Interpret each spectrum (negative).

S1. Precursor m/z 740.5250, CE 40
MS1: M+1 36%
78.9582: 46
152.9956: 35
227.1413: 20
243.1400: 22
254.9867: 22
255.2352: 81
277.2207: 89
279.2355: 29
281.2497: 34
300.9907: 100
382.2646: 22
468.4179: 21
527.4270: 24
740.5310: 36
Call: Ion formula C41H75NO8P-; adduct and structure open. This scan alone may not settle the call. Observed at 465 s.

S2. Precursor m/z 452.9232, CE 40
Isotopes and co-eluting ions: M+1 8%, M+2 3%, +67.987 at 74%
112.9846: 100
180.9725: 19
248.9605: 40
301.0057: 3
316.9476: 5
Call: Likely inorganic or metal-containing ion. (p = 0.80). Observed at 465 s.

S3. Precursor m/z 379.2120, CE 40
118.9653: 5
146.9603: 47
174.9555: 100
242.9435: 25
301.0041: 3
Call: Best ion formula, uncertain: C21H31O6-. Another ion of the same compound would help confirm this. Much of the strong signal is not assigned to this ion. The spectrum may be mixed. Observed at 465 s.

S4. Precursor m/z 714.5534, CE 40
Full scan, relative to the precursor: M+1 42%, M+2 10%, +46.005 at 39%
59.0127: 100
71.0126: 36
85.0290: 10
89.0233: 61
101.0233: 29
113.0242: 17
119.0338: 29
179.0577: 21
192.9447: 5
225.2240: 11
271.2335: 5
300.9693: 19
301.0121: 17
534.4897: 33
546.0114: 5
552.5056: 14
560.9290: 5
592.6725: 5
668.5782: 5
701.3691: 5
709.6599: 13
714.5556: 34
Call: Best ion formula, uncertain: C40H76NO9-. This scan alone may not settle the call. (p = 0.74). Observed at 466 s.
Peak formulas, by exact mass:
  714.5556 = C40H76NO9- (precursor)
  179.0577 = C9H9NO3-•
  119.0338 = C4H7O4-
  113.0242 = C5H5O3-
  101.0233 = C4H5O3-
  89.0233 = C3H5O3-
  85.0290 = C4H5O2-
  71.0126 = C3H3O2-
  59.0127 = C2H3O2-

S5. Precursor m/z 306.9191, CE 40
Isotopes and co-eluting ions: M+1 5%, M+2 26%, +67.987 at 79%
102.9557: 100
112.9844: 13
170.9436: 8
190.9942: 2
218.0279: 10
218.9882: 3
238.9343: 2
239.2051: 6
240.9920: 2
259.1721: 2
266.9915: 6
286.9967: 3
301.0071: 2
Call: Likely inorganic or metal-containing ion. (p = 0.80). Observed at 466 s.

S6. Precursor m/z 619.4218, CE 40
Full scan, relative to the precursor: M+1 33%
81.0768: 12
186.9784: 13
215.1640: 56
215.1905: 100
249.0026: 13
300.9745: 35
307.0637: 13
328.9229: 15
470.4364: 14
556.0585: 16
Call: Best ion formula, uncertain: C36H59O8-. This scan alone may not settle the call. Much of the strong signal is not assigned to this ion. Observed at 466 s.

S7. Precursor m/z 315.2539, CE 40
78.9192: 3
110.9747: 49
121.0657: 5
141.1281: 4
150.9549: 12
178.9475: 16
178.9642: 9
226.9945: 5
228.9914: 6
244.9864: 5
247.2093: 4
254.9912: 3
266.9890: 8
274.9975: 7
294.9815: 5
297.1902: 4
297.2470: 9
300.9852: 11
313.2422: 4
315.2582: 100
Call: No formula scored well. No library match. The spectrum may be mixed. Observed at 466 s.

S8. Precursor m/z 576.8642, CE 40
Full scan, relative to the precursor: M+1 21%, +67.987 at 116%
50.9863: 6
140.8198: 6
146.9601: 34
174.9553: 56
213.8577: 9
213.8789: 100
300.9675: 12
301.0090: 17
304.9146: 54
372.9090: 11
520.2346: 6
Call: Likely inorganic or metal-containing ion. This scan alone may not settle the call. (p = 0.78). Observed at 466 s.

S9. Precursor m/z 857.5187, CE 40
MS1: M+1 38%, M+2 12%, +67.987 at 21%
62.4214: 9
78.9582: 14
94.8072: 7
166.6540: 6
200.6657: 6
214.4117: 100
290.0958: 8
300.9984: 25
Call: Best ion formula, uncertain: C45H78O13P-. Much of the strong signal is not assigned to this ion. Observed at 467 s.

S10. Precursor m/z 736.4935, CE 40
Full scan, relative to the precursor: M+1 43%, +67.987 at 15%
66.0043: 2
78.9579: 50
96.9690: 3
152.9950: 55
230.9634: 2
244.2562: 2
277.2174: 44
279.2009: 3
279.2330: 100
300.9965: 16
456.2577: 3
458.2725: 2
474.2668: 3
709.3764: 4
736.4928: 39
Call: Best ion formula, uncertain: C41H71NO8P-. This scan alone may not settle the call. Observed at 467 s.

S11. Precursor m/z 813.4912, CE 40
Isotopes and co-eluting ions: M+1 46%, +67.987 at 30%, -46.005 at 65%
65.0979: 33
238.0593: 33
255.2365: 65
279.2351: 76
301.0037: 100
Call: Best ion formula, uncertain: C43H74O12P-. Another ion of the same compound would help confirm this. Observed at 467 s.

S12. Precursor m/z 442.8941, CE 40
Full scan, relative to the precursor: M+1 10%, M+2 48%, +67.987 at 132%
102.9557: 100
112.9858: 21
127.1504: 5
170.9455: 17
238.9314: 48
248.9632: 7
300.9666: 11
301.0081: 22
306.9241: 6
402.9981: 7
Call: Likely inorganic or metal-containing ion. (p = 0.80). Observed at 467 s.

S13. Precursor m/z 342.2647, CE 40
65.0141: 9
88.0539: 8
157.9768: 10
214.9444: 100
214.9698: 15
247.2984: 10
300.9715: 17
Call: Ion formula C19H36NO4-; adduct and structure open. This scan alone may not settle the call. Much of the strong signal is not assigned to this ion. Observed at 468 s.

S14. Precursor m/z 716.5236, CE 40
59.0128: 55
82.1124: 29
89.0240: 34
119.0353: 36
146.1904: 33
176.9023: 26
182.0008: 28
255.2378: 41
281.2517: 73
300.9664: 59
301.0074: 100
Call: Best ion formula, uncertain: C39H75NO8P-. Much of the strong signal is not assigned to this ion. The spectrum may be mixed. Observed at 468 s.

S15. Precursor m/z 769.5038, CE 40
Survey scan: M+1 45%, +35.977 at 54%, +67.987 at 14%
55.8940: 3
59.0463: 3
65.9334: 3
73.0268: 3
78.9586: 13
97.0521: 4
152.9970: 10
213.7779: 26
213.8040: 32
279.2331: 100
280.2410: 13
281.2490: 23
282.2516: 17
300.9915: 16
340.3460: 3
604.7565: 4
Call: Ion formula C42H74O10P-; adduct and structure open. This scan alone may not settle the call. Observed at 469 s.

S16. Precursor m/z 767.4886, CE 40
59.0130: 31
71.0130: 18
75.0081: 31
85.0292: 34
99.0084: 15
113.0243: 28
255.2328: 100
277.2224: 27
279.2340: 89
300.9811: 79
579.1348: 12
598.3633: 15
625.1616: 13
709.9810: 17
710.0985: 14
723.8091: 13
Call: Best ion formula, uncertain: C42H72O10P-. The spectrum may be mixed. Observed at 469 s.

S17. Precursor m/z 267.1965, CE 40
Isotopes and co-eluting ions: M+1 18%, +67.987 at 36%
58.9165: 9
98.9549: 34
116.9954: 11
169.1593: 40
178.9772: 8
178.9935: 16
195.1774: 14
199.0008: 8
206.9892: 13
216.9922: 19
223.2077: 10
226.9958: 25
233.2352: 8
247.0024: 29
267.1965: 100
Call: Likely formula C16H28O3 ([M-H]-, ion C16H27O3-). Observed at 469 s.

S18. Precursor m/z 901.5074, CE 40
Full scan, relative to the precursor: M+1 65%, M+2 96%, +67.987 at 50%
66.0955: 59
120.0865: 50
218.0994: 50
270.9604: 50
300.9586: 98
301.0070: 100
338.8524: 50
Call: Best ion formula, uncertain: C44H79NaO15P-. Another ion of the same compound would help confirm this. (p = 0.50). Observed at 470 s.
Peak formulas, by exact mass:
  301.0070 = C9H11NaO8P-
  270.9604 = C7H5NaO8P-

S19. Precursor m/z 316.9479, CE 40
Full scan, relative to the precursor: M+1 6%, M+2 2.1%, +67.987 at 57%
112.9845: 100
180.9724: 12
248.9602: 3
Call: Likely salt cluster ion: C5HO6F6Na2-. (p = 0.95). Observed at 470 s.

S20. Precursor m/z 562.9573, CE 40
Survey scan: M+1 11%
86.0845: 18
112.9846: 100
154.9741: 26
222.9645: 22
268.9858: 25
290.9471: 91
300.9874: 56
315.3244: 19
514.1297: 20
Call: Likely inorganic or metal-containing ion. (p = 0.80). Observed at 470 s.

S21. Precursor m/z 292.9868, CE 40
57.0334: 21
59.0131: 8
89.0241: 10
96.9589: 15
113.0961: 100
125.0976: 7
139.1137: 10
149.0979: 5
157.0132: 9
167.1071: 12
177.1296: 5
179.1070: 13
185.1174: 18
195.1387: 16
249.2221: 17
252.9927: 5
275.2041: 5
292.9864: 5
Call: No formula scored well. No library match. The spectrum may be mixed. Observed at 470 s.

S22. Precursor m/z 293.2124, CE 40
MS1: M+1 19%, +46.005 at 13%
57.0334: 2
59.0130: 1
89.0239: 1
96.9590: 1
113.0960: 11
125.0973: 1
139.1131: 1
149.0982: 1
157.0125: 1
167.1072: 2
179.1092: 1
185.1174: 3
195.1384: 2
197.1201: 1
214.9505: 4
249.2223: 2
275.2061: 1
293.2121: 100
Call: Best ion formula, uncertain: C18H29O3-. May be an in-source fragment. (p = 0.69). Observed at 471 s.
Peak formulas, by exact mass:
  293.2121 = C18H29O3- (precursor)
  195.1384 = C12H19O2- (loss of C6H10O)
  185.1174 = C10H17O3-
  167.1072 = C10H15O2-
  125.0973 = C8H13O-
  113.0960 = C7H13O-
  89.0239 = C3H5O3-
  59.0130 = C2H3O2-
  57.0334 = C3H5O-

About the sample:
Species: Triticum aestivum
MS platform: Thermo Q Exactive HF-X Orbitrap
Study design: Two high-quality wheat cultivars with different processing quality were compared by untargeted metabolomics of mature grains. The design compares cultivar ZM7698 with ZM22 (the control), with six replicates each, in positive and negative ionisation modes.
Material: grain
Strain: Zhengmai 7698
Extract: 80% methanol
Method: negative polarity, C18
This injection: chromatography: Reversed phase; Thermo Hypersil GOLD C18 (100 x 2.1mm, 1.9um)
Data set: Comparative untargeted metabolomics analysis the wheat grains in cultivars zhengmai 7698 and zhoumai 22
